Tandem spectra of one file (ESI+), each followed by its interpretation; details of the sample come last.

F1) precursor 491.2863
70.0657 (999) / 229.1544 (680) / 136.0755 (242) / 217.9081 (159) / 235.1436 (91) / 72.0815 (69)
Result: Tentative composition C25H39N4O6+. Retention 154 s.
Assigned peaks: 70.0657 = C4H8N+; 72.0815 = C4H10N+; 136.0755 = C8H10NO+; 229.1544 = C11H21N2O3+; 235.1436 = C13H19N2O2+

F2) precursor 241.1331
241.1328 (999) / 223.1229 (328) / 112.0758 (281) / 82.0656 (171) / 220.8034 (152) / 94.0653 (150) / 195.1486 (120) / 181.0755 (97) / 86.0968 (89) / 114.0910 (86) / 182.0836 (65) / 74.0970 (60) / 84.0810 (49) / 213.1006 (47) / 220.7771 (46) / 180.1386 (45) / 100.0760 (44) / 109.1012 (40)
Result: C15H17N2O+; most likely C15H16N2O as [M+H]+. No structure assigned. Retention 154 s.
Ranked candidates for C15H16N2O [M+H]+: 4-(9H-pyrido[3,4-b]indol-1-yl)butan-1-ol, OCCCCc1nccc2c1[nH]c1ccccc12 0.22; CC(O)CCc1nccc2c1[nH]c1ccccc12 (in silico) 0.03; 2-methyl-3-(9H-pyrido[3,4-b]indol-1-yl)propan-1-ol, CC(CO)Cc1nccc2c1[nH]c1ccccc12 0.03; none of these 0.72
Assigned peaks: 82.0656 = C5H8N+; 84.0810 = C5H10N+; 86.0968 = C5H12N+; 94.0653 = C6H8N+; 100.0760 = C5H10NO+; 109.1012 = C8H13+; 112.0758 = C6H10NO+; 114.0910 = C6H12NO+; 181.0755 = C12H9N2+ loss of C3H8O; 182.0836 = C12H10N2+•; 223.1229 = C15H15N2+ loss of H2O; 241.1328 = C15H17N2O+ precursor

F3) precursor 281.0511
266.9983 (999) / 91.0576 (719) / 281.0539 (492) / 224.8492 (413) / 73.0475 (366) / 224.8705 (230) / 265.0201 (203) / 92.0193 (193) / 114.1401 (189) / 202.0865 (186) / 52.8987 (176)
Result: Reads as siloxane background ion. Retention 155 s.

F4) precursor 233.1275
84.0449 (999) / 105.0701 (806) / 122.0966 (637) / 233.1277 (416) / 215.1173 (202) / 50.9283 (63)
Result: [M+H]+ of C13H16N2O2, probably 5-oxo-N-(2-phenylethyl)pyrrolidine-2-carboxamide, O=C1CCC(C(=O)NCCc2ccccc2)N1. Class: Carboxylic acids and derivatives. Retention 155 s.
Ranked candidates for C13H16N2O2 [M+H]+: 5-oxo-N-(2-phenylethyl)pyrrolidine-2-carboxamide, O=C1CCC(C(=O)NCCc2ccccc2)N1 0.75; none of these 0.25
Assigned peaks: 84.0449 = C4H6NO+ (piece *C1CCC(=O)N1); 105.0701 = C8H9+ (piece *CCc1ccccc1); 122.0966 = C8H12N+ (piece *NCCc1ccccc1); 215.1173 = C13H15N2O+ loss of H2O; 233.1277 = C13H17N2O2+ precursor

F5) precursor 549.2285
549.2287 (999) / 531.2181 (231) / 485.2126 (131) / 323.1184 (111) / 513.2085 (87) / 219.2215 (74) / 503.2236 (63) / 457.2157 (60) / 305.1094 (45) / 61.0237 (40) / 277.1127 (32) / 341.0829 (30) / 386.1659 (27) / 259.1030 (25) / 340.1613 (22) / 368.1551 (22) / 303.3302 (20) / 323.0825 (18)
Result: Losses from the precursor: H2O to 531.2181, 2 H2O to 513.2085, CH2O2 to 503.2236, CH2O2 + H2O to 485.2126. Retention 157 s.

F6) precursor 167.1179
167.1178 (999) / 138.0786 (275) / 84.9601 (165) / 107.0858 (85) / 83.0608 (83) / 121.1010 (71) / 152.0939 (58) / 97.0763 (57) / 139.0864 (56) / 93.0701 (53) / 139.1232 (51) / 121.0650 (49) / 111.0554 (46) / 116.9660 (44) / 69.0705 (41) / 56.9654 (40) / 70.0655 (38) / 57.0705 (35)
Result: C9H15N2O+; most likely C9H14N2O as [M+H]+. No structure assigned. Retention 159 s.
Ranked candidates for C9H14N2O [M+H]+: CCC(C)c1nccnc1OC 0.23; CCC(C)c1cnc(C)c(O)n1 (in silico) 0.03; CCC(C)c1ncc(C)[nH]c1=O (in silico) 0.03; none of these 0.71
Assigned peaks: 57.0705 = C4H9+; 69.0705 = C5H9+ loss of C4H6N2O; 70.0655 = C4H8N+ loss of C5H7NO; 83.0608 = C4H7N2+ loss of C5H8O; 93.0701 = C7H9+ loss of C2H6N2O; 97.0763 = C5H9N2+ loss of C4H6O; 107.0858 = C8H11+ loss of CH4N2O; 111.0554 = C5H7N2O+ loss of C4H8; 121.0650 = C8H9O+ loss of CH6N2; 138.0786 = C7H10N2O+•; 139.0864 = C7H11N2O+ loss of C2H4; 139.1232 = C8H15N2+ loss of CO; 152.0939 = C8H12N2O+•; 167.1178 = C9H15N2O+ precursor

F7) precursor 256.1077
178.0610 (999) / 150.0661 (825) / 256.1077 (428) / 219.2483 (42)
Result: C14H14N3O2+; most likely C14H13N3O2 as [M+H]+. No structure assigned. This scan alone may not settle the call. Retention 162 s.
Ranked candidates for C14H13N3O2 [M+H]+: Cc1c(O)n2ncc(Cc3ccccc3)c2[nH]c1=O 0.17; none of these 0.83
Assigned peaks: 150.0661 = C7H8N3O+; 178.0610 = C8H8N3O2+ loss of C6H6; 256.1077 = C14H14N3O2+ precursor

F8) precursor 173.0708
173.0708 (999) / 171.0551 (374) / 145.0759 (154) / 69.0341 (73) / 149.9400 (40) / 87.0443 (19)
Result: Tentative composition C10H9N2O+. Retention 163 s.

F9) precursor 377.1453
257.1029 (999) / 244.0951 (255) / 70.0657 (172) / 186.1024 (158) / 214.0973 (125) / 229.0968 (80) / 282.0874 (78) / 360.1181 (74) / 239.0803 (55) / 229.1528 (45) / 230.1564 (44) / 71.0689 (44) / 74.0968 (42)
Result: [M+H]+ of C17H20N4O6, probably Riboflavin, Cc1cc2nc3c(=O)[nH]c(=O)nc-3n(CC(O)C(O)C(O)CO)c2cc1C. Class: Pteridines and derivatives. Retention 163 s.
Ranked candidates for C17H20N4O6 [M+H]+: Riboflavin, Cc1cc2nc3c(=O)[nH]c(=O)nc-3n(CC(O)C(O)C(O)CO)c2cc1C 0.79; none of these 0.21
Assigned peaks: 70.0657 = C4H8N+; 74.0968 = C4H12N+; 186.1024 = C11H12N3+; 214.0973 = C12H12N3O+; 229.0968 = C13H13N2O2+; 282.0874 = C15H12N3O3+ loss of C2H9NO3

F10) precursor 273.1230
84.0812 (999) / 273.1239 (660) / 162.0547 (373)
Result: C15H17N2O3+; most likely C15H16N2O3 as [M+H]+. No structure assigned. Retention 165 s.
Ranked candidates for C15H16N2O3 [M+H]+: 1-amino-N-(2-oxochromen-6-yl)cyclopentane-1-carboxamide, NC1(C(=O)Nc2ccc3oc(=O)ccc3c2)CCCC1 0.12; none of these 0.88
Assigned peaks: 84.0812 = C5H10N+; 162.0547 = C9H8NO2+; 273.1239 = C15H17N2O3+ precursor

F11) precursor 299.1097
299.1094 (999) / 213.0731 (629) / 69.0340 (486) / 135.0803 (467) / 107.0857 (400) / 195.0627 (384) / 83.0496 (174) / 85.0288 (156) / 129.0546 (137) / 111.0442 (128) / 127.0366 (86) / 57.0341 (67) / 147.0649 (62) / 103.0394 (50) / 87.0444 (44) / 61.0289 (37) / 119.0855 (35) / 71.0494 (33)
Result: [M+Na]+ of C12H20O7; best candidate, uncertain: 3R-[3R-(3R-Hydroxybutyryloxy)-butyryloxy)buteric acid, CC(O)CC(=O)OC(C)CC(=O)OC(C)CC(=O)O. Retention 167 s.
Ranked candidates for C12H20O7 [M+Na]+: 3R-[3R-(3R-Hydroxybutyryloxy)-butyryloxy)buteric acid, CC(O)CC(=O)OC(C)CC(=O)OC(C)CC(=O)O 0.69; none of these 0.31
Assigned peaks: 57.0341 = C3H5O+; 61.0289 = C2H5O2+; 69.0340 = C4H5O+; 71.0494 = C4H7O+; 83.0496 = C5H7O+; 85.0288 = C4H5O2+; 87.0444 = C4H7O2+; 103.0394 = C4H7O3+; 107.0857 = C8H11+; 111.0442 = C6H7O2+; 119.0855 = C9H11+; 127.0366 = C4H8NaO3+; 129.0546 = C6H9O3+; 135.0803 = C9H11O+; 147.0649 = C6H11O4+; 195.0627 = C8H12NaO4+; 213.0731 = C8H14NaO5+ loss of C4H6O2; 299.1094 = C12H20NaO7+ precursor

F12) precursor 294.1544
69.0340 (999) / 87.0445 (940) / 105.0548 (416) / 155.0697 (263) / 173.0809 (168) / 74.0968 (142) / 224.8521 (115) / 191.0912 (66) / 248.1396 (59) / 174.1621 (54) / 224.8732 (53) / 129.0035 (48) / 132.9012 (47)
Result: [M+NH4]+ of C12H20O7; best candidate, uncertain: 3R-[3R-(3R-Hydroxybutyryloxy)-butyryloxy)buteric acid, CC(O)CC(=O)OC(C)CC(=O)OC(C)CC(=O)O. Retention 167 s.
Ranked candidates for C12H20O7 [M+NH4]+: 3R-[3R-(3R-Hydroxybutyryloxy)-butyryloxy)buteric acid, CC(O)CC(=O)OC(C)CC(=O)OC(C)CC(=O)O 0.69; 2-[3-(4-hydroxybutanoyloxy)butanoyloxy]butanoic acid, CCC(OC(=O)CC(C)OC(=O)CCCO)C(=O)O 0.04; none of these 0.27
Assigned peaks: 69.0340 = C4H5O+; 87.0445 = C4H7O2+; 105.0548 = C4H9O3+; 129.0035 = CH5O7+; 155.0697 = C8H11O3+; 173.0809 = C8H13O4+; 191.0912 = C8H15O5+

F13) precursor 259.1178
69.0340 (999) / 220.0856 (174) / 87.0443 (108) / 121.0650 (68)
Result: Tentative composition C12H19O6+. Another ion of the same compound would help confirm this. Retention 167 s.
Assigned peaks: 69.0340 = C4H5O+; 87.0443 = C4H7O2+; 121.0650 = C8H9O+

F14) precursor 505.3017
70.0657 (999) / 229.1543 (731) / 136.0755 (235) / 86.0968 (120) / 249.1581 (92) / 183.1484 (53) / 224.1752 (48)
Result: Tentatively CCC(C)C(NC(=O)C1CCCN1C(=O)C(NC(=O)C(N)Cc1ccc(O)cc1)C(C)CC)C(=O)O or a related isomer (C26H40N4O6, [M+H]+). Retention 168 s.
Assigned peaks: 70.0657 = C4H8N+; 86.0968 = C5H12N+; 136.0755 = C8H10NO+; 183.1484 = C10H19N2O+; 224.1752 = C12H22N3O+; 229.1543 = C11H21N2O3+

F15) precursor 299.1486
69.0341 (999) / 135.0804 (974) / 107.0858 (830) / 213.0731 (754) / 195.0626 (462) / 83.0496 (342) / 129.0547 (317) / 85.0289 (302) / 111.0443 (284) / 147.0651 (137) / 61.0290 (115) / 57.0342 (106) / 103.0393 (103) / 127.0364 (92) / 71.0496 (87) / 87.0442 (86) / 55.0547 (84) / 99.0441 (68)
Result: Tentative composition C15H23O6+. Retention 169 s.
Assigned peaks: 55.0547 = C4H7+; 57.0342 = C3H5O+; 61.0290 = C2H5O2+; 69.0341 = C4H5O+; 71.0496 = C4H7O+; 83.0496 = C5H7O+; 85.0289 = C4H5O2+; 87.0442 = C4H7O2+; 99.0441 = C5H7O2+; 103.0393 = C4H7O3+; 107.0858 = C8H11+; 111.0443 = C6H7O2+; 129.0547 = C6H9O3+; 135.0804 = C9H11O+; 147.0651 = C6H11O4+

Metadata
Organism or sample type: Bacillus subtilis
Mass spectrometer: Q Exactive HF
Preparation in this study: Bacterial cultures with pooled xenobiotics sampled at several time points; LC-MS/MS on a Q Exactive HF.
Time: time point 0
Method: Q Exactive HF
Title: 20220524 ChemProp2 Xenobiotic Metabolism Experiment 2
